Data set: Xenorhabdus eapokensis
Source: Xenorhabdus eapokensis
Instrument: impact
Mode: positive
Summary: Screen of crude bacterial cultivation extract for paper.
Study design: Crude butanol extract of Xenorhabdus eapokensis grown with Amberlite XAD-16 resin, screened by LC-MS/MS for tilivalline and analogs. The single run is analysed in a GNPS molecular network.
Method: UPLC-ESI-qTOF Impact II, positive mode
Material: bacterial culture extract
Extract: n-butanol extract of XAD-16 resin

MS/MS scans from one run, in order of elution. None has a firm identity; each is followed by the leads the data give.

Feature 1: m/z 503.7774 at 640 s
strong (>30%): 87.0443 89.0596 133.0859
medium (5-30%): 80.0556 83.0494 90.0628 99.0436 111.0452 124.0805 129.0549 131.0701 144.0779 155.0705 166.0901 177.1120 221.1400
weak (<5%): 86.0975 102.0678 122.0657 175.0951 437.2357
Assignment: Fragments with one fitting formula: 111.0452 C6H7O2+, 89.0596 C4H9O2+, 87.0443 C4H7O2+. No confident formula. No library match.

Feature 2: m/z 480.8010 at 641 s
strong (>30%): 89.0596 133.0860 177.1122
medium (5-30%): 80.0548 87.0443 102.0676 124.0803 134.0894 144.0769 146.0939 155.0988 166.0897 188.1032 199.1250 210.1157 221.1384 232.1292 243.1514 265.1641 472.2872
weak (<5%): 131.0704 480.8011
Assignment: Fragments with one fitting formula: 89.0596 C4H9O2+, 87.0443 C4H7O2+. No confident formula. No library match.

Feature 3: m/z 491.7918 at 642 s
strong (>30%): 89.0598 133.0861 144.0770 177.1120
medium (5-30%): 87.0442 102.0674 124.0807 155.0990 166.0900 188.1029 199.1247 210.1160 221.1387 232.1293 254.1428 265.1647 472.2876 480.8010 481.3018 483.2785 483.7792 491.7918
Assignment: Fragments with one fitting formula: 89.0598 C4H9O2+, 87.0442 C4H7O2+. No confident formula. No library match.

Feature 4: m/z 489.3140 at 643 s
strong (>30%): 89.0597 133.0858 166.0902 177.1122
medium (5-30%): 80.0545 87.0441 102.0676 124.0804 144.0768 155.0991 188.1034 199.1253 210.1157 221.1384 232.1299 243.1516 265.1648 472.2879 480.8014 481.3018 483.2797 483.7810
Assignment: Fragments with one fitting formula: 89.0597 C4H9O2+, 87.0441 C4H7O2+. No confident formula. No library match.

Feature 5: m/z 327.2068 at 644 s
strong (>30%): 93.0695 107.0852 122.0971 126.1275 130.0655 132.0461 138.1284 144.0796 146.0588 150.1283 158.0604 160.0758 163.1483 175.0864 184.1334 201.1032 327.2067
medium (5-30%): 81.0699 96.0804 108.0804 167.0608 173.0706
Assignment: Fragments with one fitting formula: 163.1483 C12H19+, 150.1283 C10H16N+, 138.1284 C9H16N+, 130.0655 C9H8N+, 126.1275 C8H16N+, 122.0971 C8H12N+, 81.0699 C6H9+. Candidate ion formulas, none certain: C20H27N2O2+ 0.27. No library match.

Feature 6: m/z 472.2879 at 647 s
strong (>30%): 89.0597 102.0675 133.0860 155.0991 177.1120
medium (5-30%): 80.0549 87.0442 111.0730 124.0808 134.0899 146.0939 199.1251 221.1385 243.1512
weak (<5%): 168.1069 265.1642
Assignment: Fragments with one fitting formula: 89.0597 C4H9O2+, 87.0442 C4H7O2+. No confident formula. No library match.

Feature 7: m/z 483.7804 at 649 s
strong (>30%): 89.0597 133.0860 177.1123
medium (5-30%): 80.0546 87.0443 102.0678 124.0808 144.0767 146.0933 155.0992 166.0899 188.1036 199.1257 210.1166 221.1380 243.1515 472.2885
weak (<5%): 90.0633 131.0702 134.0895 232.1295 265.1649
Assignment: Fragments with one fitting formula: 89.0597 C4H9O2+, 87.0443 C4H7O2+. No confident formula. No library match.

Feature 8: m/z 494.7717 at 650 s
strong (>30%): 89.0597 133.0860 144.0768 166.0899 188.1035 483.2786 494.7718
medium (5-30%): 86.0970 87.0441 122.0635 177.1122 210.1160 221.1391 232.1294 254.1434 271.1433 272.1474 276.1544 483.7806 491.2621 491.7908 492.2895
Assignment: Fragments with one fitting formula: 89.0597 C4H9O2+, 87.0441 C4H7O2+, 86.0970 C5H12N+. No confident formula. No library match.

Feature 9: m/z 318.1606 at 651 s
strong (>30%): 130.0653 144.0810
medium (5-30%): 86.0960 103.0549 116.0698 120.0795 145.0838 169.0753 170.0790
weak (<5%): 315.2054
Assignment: Fragments with one fitting formula: 130.0653 C9H8N+, 116.0698 C5H10NO2+, 103.0549 C8H7+, 86.0960 C5H12N+. No confident formula. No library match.

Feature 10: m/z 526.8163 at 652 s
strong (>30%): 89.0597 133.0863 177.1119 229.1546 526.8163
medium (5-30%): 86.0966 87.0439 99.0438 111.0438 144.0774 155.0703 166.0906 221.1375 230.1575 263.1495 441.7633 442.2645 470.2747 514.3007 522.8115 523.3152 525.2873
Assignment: Fragments with one fitting formula: 89.0597 C4H9O2+, 87.0439 C4H7O2+, 86.0966 C5H12N+. No confident formula. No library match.

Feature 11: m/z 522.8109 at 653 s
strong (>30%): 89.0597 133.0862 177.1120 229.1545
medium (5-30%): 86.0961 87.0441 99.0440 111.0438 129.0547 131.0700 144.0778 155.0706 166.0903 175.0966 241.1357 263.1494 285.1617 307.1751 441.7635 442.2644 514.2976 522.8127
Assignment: Fragments with one fitting formula: 89.0597 C4H9O2+, 87.0441 C4H7O2+, 86.0961 C5H12N+. No confident formula. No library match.

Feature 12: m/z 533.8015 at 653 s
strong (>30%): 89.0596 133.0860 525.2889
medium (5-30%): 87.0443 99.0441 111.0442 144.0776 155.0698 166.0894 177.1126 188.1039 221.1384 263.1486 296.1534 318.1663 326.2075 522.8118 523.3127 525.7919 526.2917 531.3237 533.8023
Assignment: Fragments with one fitting formula: 89.0596 C4H9O2+, 87.0443 C4H7O2+. No confident formula. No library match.

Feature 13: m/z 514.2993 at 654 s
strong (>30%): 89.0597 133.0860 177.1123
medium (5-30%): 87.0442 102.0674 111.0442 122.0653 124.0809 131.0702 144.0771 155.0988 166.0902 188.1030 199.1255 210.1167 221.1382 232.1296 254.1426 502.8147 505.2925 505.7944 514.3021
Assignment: Fragments with one fitting formula: 89.0597 C4H9O2+, 87.0442 C4H7O2+. No confident formula. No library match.

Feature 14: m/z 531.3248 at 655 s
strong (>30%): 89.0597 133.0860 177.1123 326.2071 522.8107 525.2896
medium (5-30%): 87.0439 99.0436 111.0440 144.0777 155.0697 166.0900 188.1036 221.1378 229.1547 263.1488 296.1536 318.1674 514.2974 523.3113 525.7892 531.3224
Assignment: Precursor loses NH3 to 514.2974. Fragments with one fitting formula: 89.0597 C4H9O2+, 87.0439 C4H7O2+. No confident formula. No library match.

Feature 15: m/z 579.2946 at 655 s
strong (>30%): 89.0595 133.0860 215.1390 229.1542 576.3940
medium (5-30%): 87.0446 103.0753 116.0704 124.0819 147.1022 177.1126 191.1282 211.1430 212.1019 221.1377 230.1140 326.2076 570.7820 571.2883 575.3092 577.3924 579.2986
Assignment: Fragments with one fitting formula: 116.0704 C5H10NO2+, 89.0595 C4H9O2+, 87.0446 C4H7O2+. No confident formula. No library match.

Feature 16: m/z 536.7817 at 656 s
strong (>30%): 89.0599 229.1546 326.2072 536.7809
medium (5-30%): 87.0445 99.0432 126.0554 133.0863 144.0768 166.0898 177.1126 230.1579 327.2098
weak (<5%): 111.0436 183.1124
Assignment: Fragments with one fitting formula: 89.0599 C4H9O2+, 87.0445 C4H7O2+. No confident formula. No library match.

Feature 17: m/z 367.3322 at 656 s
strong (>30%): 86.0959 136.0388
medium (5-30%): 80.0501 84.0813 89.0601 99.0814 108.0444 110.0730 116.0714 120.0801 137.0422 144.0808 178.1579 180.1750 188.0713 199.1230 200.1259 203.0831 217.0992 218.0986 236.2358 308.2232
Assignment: Fragments with one fitting formula: 116.0714 C5H10NO2+, 89.0601 C4H9O2+, 86.0959 C5H12N+, 84.0813 C5H10N+, 80.0501 C5H6N+. No confident formula. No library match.

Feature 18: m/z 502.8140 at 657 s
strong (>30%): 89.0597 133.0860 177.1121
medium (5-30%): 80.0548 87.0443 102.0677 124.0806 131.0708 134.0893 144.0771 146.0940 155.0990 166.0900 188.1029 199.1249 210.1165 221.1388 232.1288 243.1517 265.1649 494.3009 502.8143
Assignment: Fragments with one fitting formula: 89.0597 C4H9O2+, 87.0443 C4H7O2+. No confident formula. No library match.

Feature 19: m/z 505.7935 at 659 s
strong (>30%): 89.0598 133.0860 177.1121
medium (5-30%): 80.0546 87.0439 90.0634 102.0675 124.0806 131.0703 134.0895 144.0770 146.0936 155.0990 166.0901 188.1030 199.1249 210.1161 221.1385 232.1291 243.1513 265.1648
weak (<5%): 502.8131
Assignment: Fragments with one fitting formula: 89.0598 C4H9O2+, 87.0439 C4H7O2+. No confident formula. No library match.

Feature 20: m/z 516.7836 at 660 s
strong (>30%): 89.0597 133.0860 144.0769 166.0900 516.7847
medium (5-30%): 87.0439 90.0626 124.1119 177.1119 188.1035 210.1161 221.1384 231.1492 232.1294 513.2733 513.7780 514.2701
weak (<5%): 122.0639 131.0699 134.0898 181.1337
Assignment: Fragments with one fitting formula: 89.0597 C4H9O2+, 87.0439 C4H7O2+. No confident formula. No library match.

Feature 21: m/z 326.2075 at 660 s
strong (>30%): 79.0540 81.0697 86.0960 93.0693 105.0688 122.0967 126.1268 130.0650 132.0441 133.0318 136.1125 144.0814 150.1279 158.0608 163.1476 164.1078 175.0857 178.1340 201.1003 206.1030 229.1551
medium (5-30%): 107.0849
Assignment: Fragments with one fitting formula: 150.1279 C10H16N+, 136.1125 C9H14N+, 126.1268 C8H16N+, 122.0967 C8H12N+, 86.0960 C5H12N+. Candidate ion formulas, none certain: C16H28N3O4+ 0.22. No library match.

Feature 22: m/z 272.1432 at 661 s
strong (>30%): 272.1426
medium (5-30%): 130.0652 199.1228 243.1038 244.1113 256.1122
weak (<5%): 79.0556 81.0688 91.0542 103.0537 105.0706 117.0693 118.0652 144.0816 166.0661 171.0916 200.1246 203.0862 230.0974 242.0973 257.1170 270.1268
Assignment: Precursor loses C2H4 to 244.1113, C3H6 to 230.0974. Fragments with one fitting formula: 130.0652 C9H8N+, 118.0652 C8H8N+, 105.0706 C8H9+, 79.0556 C6H7+. No confident formula. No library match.
